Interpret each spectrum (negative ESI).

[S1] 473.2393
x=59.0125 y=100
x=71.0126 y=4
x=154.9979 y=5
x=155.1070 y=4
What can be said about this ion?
Candidate ion formulas, none certain: C24H33N4O6- (score 0.10, explains 96%). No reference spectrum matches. CE 27.5.

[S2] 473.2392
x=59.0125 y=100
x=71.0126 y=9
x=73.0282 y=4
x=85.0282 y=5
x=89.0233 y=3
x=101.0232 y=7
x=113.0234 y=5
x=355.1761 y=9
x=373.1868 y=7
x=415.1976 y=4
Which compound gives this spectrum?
Candidate ion formulas, none certain: C24H33N4O6- (score 0.09, explains 92%). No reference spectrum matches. CE 27.5.

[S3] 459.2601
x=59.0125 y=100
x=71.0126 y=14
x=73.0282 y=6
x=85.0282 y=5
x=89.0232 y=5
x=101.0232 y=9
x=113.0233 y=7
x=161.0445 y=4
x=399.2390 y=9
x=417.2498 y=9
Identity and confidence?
Candidate ion formulas, none certain: C24H35N4O5- (score 0.17, explains 93%). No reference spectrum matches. CE 27.5.

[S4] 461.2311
x=78.9577 y=9
x=110.9842 y=8
x=185.0213 y=7 C4H10O6P-
x=195.1383 y=9 C12H19O2-
x=223.1332 y=9 C13H19O3-
x=275.2010 y=5 C18H27O2-
x=293.2122 y=100 C18H29O3-
x=294.2156 y=12
x=461.2310 y=21 precursor
What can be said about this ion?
C22H38O8P-; most likely C22H39O8P as [M-H]-. No structure assigned. Class: Glycerophospholipids. (p = 0.86). CE 27.5.
Ranked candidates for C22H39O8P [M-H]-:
  CCC=CCC1OC1CC=CCCCCCCCC(=O)OCC(O)COP(=O)(O)OC (in silico) 0.15
  CCCCCC(=O)C=CC=CCCCCCCCC(=O)OCC(O)COP(=O)(O)OC (in silico) 0.07
  not listed 0.78

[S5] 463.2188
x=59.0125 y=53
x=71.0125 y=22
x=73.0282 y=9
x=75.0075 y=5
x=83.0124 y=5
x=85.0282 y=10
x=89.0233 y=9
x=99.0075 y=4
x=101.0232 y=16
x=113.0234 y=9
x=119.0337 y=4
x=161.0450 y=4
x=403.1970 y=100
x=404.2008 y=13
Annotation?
Precursor loses C2H4O2 to 403.1970. Candidate ion formulas, none certain: C22H31N4O7- (score 0.32, explains 91%). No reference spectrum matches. CE 27.5.

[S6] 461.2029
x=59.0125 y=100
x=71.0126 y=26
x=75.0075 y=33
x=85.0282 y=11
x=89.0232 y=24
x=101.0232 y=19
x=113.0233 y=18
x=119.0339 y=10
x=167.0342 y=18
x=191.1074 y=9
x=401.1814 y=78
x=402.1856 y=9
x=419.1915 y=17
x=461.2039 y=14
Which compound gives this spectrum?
Precursor loses C2H2O to 419.1915, C2H4O2 to 401.1814. Candidate ion formulas, none certain: C22H29N4O7- (score 0.19, explains 93%). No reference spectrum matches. CE 27.5.

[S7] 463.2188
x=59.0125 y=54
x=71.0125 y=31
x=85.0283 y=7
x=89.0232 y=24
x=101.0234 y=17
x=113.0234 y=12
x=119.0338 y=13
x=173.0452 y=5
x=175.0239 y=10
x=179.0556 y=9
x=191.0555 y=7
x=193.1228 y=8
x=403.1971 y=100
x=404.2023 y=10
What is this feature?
Precursor loses C2H4O2 to 403.1971. Candidate ion formulas, none certain: C22H31N4O7- (score 0.27, explains 93%). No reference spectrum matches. CE 27.5.

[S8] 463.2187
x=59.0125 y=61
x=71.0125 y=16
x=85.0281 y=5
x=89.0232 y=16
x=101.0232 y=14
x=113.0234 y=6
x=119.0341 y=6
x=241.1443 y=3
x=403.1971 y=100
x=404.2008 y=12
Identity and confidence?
Precursor loses C2H4O2 to 403.1971. Candidate ion formulas, none certain: C22H31N4O7- (score 0.31, explains 94%). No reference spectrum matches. CE 27.5.

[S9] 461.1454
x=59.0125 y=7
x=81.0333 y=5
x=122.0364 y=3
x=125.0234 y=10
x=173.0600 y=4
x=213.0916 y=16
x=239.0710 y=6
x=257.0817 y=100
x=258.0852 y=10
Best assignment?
Candidate ion formulas, none certain: C24H21N4O6- (score 0.21, explains 98%). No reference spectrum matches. CE 27.5.

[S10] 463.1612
x=59.0125 y=5
x=109.0284 y=4
x=137.0235 y=22 C7H5O3-
x=138.0315 y=15 C7H6O3-•
x=255.0298 y=4
x=259.0975 y=100 C15H15O4-
x=260.1009 y=9
x=271.0247 y=9
x=300.0276 y=15 C15H8O7-•
x=301.0347 y=8 C15H9O7-
x=463.1605 y=4 precursor
Annotation?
C23H27O10-; most likely C23H28O10 as [M-H]-. No structure assigned. (p = 0.80). CE 27.5.

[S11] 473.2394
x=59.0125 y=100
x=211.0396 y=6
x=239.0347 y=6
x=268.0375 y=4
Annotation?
Candidate ion formulas, none certain: C24H33N4O6- (score 0.13, explains 96%). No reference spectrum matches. CE 27.5.

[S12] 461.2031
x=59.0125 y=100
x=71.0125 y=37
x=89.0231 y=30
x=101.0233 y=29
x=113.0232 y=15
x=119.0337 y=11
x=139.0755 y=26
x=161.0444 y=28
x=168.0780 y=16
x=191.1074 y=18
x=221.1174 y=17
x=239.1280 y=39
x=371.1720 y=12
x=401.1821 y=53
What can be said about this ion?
Precursor loses C2H4O2 to 401.1821. By mass alone: 168.0780 C7H10N3O2-. Candidate ion formulas, none certain: C22H29N4O7- (score 0.32, explains 100%). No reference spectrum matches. CE 27.5.

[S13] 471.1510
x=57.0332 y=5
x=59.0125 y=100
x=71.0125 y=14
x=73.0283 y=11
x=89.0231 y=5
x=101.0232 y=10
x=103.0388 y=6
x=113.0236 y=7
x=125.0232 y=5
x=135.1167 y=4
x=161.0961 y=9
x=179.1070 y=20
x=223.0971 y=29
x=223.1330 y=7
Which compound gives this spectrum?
Candidate ion formulas, none certain: C22H23N4O8- (score 0.11, explains 94%). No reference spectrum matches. CE 27.5.

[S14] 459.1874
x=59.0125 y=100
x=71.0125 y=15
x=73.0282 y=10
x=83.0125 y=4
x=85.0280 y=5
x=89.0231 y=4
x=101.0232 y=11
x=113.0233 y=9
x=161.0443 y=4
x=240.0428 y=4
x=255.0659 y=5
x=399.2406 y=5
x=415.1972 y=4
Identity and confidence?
Candidate ion formulas, none certain: C22H27N4O7- (score 0.26, explains 93%). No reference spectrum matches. CE 27.5.

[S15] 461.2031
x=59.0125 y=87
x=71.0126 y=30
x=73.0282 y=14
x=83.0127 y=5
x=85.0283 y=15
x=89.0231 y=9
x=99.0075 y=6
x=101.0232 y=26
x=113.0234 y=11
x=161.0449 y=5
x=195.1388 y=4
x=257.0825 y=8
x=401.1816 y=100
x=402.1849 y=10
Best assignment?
Precursor loses C2H4O2 to 401.1816. Candidate ion formulas, none certain: C22H29N4O7- (score 0.30, explains 93%). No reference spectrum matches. CE 27.5.

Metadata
Organism listed for the study: Dioscorea bulbifera
MS platform: Q Exactive
Title: Reference metabolome of Dioscorea bulbifera, several tissues, redundant spectra removed
